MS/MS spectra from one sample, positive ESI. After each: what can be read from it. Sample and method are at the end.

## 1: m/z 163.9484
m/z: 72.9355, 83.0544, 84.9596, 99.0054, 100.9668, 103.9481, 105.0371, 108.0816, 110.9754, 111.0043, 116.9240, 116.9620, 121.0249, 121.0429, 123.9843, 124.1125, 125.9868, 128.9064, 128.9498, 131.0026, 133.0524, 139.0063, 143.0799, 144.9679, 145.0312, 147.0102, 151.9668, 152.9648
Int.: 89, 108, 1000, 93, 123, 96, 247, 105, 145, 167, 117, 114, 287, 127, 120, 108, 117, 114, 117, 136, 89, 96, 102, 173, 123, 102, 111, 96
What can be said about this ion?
Formula: undetermined. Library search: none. Observed at 828 s.

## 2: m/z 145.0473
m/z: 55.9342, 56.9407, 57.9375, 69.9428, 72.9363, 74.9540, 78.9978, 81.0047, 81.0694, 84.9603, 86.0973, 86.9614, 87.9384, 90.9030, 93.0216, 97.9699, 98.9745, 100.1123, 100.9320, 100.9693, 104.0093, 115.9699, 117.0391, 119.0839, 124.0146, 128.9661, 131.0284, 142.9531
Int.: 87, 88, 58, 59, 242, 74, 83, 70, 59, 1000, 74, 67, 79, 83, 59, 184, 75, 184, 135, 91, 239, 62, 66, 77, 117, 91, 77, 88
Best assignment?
Formula: undetermined. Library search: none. Observed at 833 s.

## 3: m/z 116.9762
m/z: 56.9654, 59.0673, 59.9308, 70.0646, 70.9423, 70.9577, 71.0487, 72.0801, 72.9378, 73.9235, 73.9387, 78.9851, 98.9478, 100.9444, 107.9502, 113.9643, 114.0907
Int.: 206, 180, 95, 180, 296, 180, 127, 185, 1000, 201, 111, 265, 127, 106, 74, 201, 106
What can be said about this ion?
Formula: undetermined. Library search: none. Observed at 836 s.

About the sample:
Species: Penicillium camemberti
Mass spectrometer: impact
Treatment: monoculture (no partner)
Medium: cheese curd agar
Strain: SAM3
Data set: Fungi IKproject pooledbiologicalreplicates MS2
